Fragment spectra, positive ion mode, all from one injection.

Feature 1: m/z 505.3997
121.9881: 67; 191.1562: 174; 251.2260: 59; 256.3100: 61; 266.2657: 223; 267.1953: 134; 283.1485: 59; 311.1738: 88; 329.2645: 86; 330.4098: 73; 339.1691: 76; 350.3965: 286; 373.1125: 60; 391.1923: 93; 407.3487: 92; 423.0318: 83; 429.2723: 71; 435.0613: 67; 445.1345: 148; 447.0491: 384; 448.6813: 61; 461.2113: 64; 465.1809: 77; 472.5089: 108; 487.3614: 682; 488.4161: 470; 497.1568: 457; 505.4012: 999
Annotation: Best ion formula, uncertain: C30H53N2O4+. This scan alone may not settle the call. tR 14.8 min.

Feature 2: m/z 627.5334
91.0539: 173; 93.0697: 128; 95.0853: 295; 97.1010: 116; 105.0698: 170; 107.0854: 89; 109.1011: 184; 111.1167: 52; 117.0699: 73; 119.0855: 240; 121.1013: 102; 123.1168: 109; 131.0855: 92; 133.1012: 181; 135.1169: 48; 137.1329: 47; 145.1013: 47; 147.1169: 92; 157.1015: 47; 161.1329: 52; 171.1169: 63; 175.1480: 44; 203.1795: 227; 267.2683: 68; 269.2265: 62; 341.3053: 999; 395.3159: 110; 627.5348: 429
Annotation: Best ion formula, uncertain: C41H71O4+. tR 17.2 min.
Peaks:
  91.0539 C7H7+
  93.0697 C7H9+
  95.0853 C7H11+
  97.1010 C7H13+
  105.0698 C8H9+
  107.0854 C8H11+
  109.1011 C8H13+
  111.1167 C8H15+
  117.0699 C9H9+
  119.0855 C9H11+
  121.1013 C9H13+
  123.1168 C9H15+
  131.0855 C10H11+
  133.1012 C10H13+
  135.1169 C10H15+
  137.1329 C10H17+
  145.1013 C11H13+
  147.1169 C11H15+
  157.1015 C12H13+
  161.1329 C12H17+
  171.1169 C13H15+
  175.1480 C13H19+
  203.1795 C15H23+
  267.2683 C18H35O+
  269.2265 C20H29+
  341.3053 C21H41O3+
  395.3159 C24H43O4+
  627.5348 precursor

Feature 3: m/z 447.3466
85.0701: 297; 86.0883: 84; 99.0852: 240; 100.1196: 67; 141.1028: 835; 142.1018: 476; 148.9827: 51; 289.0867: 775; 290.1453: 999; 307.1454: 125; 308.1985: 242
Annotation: Best ion formula, uncertain: C28H47O4+. This scan alone may not settle the call. Much of the strong signal is not assigned to this ion. tR 15.7 min.

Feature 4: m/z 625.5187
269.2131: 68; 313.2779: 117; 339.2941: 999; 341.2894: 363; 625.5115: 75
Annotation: Composition C41H69O4+; not identified further. This scan alone may not settle the call. Much of the strong signal is not assigned to this ion. tR 16.0 min.

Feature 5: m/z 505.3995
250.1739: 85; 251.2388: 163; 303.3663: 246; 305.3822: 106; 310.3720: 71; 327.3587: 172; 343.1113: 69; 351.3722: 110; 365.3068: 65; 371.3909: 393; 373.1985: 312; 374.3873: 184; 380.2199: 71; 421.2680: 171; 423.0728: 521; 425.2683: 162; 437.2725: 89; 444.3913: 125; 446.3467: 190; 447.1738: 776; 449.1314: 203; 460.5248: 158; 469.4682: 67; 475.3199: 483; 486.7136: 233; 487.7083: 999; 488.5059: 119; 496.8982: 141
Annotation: Best ion formula, uncertain: C30H53N2O4+. This scan alone may not settle the call. Much of the strong signal is not assigned to this ion. tR 15.4 min.

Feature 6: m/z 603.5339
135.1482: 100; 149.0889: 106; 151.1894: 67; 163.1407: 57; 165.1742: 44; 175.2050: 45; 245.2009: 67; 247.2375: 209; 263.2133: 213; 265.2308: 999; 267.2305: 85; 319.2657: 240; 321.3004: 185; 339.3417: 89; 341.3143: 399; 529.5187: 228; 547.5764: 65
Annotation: Best ion formula, uncertain: C39H71O4+. tR 17.6 min.

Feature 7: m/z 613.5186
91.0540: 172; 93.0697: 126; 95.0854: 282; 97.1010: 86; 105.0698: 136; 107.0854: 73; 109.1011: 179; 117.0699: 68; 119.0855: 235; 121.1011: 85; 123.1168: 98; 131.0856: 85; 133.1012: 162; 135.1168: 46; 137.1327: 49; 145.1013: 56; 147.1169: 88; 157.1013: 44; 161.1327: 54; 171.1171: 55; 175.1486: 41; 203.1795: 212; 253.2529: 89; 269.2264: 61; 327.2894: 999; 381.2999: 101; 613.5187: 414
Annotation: Best ion formula, uncertain: C40H69O4+. tR 16.0 min.
Peaks:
  91.0540 C7H7+
  93.0697 C7H9+
  95.0854 C7H11+
  97.1010 C7H13+
  105.0698 C8H9+
  107.0854 C8H11+
  109.1011 C8H13+
  117.0699 C9H9+
  119.0855 C9H11+
  121.1011 C9H13+
  123.1168 C9H15+
  131.0856 C10H11+
  133.1012 C10H13+
  135.1168 C10H15+
  137.1327 C10H17+
  145.1013 C11H13+
  147.1169 C11H15+
  157.1013 C12H13+
  161.1327 C12H17+
  171.1171 C13H15+
  175.1486 C13H19+
  203.1795 C15H23+
  253.2529 C17H33O+
  269.2264 C20H29+
  327.2894 C20H39O3+
  381.2999 C23H41O4+
  613.5187 precursor

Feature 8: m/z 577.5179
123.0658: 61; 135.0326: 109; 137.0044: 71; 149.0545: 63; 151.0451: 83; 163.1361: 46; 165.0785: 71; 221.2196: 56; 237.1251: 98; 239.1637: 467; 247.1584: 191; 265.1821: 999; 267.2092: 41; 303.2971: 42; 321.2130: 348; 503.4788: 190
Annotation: Composition C37H69O4+; not identified further. This scan alone may not settle the call. tR 17.0 min.

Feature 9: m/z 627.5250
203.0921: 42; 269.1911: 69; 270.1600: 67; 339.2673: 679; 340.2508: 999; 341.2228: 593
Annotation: Best ion formula, uncertain: C41H69O4+. What was isolated is the M+2 isotope of that ion. tR 15.2 min.

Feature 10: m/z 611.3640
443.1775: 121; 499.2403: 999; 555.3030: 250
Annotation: Best ion formula, uncertain: C40H52O3P+. tR 16.5 min.
Peaks:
  443.1775 C28H28O3P+
  499.2403 C32H36O3P+
  555.3030 C36H44O3P+ loss of C4H8
Ranked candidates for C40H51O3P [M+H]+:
  CC(C)(C)c1ccc(OP(Oc2ccc(-c3ccccc3)cc2)Oc2ccc(C(C)(C)C)cc2C(C)(C)C)c(C(C)(C)C)c1 (in silico), p=0.10
  something else, p=0.90

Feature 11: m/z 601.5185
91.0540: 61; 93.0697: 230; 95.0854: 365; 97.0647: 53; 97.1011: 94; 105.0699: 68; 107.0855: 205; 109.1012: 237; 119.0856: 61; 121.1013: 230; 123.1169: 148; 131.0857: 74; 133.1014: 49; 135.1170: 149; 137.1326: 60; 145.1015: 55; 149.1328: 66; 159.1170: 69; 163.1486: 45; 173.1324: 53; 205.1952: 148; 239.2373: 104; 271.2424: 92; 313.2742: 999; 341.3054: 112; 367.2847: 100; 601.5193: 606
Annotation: Best ion formula, uncertain: C39H69O4+. tR 16.4 min.
Peaks:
  91.0540 C7H7+
  93.0697 C7H9+
  95.0854 C7H11+
  97.0647 C6H9O+
  97.1011 C7H13+
  105.0699 C8H9+
  107.0855 C8H11+
  109.1012 C8H13+
  119.0856 C9H11+
  121.1013 C9H13+
  123.1169 C9H15+
  131.0857 C10H11+
  133.1014 C10H13+
  135.1170 C10H15+
  137.1326 C10H17+
  145.1015 C11H13+
  149.1328 C11H17+
  159.1170 C12H15+
  163.1486 C12H19+
  173.1324 C13H17+
  205.1952 C15H25+
  239.2373 C16H31O+
  271.2424 C20H31+
  313.2742 C19H37O3+
  341.3054 C21H41O3+
  367.2847 C22H39O4+
  601.5193 precursor

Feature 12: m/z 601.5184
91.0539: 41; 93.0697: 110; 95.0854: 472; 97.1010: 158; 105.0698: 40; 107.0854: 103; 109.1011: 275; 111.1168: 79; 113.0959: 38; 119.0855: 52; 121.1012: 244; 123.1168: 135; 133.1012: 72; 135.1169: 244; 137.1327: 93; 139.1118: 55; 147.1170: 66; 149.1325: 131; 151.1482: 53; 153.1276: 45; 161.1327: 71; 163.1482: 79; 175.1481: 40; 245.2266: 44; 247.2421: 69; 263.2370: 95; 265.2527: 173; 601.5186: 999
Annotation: Likely formula C39H70O5 ([M+H-H2O]+, ion C39H69O4+). tR 15.5 min.
Peaks:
  91.0539 C7H7+
  93.0697 C7H9+
  95.0854 C7H11+
  97.1010 C7H13+
  105.0698 C8H9+
  107.0854 C8H11+
  109.1011 C8H13+
  111.1168 C8H15+
  113.0959 C7H13O+
  119.0855 C9H11+
  121.1012 C9H13+
  123.1168 C9H15+
  133.1012 C10H13+
  135.1169 C10H15+
  137.1327 C10H17+
  139.1118 C9H15O+
  147.1170 C11H15+
  149.1325 C11H17+
  151.1482 C11H19+
  153.1276 C10H17O+
  161.1327 C12H17+
  163.1482 C12H19+
  175.1481 C13H19+
  245.2266 C18H29+
  247.2421 C18H31+
  263.2370 C18H31O+
  265.2527 C18H33O+
  601.5186 precursor

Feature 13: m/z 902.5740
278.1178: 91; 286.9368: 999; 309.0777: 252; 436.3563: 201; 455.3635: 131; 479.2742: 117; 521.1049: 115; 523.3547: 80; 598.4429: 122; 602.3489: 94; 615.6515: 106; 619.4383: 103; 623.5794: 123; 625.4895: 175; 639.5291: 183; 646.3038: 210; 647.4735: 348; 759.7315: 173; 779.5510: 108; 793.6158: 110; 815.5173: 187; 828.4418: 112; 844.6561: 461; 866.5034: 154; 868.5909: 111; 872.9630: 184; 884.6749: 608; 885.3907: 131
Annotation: Best ion formula, uncertain: C47H85NO13P+. tR 15.2 min.

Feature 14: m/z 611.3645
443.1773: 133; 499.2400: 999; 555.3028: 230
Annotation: Best ion formula, uncertain: C40H52O3P+. Class: Benzene and substituted derivatives. tR 15.7 min.
Peaks:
  443.1773 C28H28O3P+
  499.2400 C32H36O3P+
  555.3028 C36H44O3P+ loss of C4H8
Ranked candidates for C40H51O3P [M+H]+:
  CC(C)(C)c1ccc(OP(Oc2ccc(-c3ccccc3)cc2)Oc2ccc(C(C)(C)C)cc2C(C)(C)C)c(C(C)(C)C)c1 (in silico), p=0.10
  something else, p=0.90

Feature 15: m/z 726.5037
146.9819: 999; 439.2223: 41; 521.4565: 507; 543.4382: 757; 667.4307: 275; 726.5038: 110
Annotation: Likely formula C38H74NO8P ([M+Na]+, ion C38H74NNaO8P+). Class: Glycerophospholipids. tR 16.2 min.
Peaks:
  146.9819 C2H5NaO4P+
  439.2223 C21H37NaO6P+
  667.4307 C35H65NaO8P+ loss of C3H9N
  726.5038 precursor

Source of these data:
Sample origin: Homo sapiens
Acquired on: LTQ Orbitrap Velos
Method: positive ion mode lipidomics, LC-MS/MS
Treatment: Zika virus infection
Strain: Huh7 cell line
Material: cultured cells (lipid extract)
Time: 24 h post infection
Title: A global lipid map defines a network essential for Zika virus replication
Tags: lipidomics, Zika virus
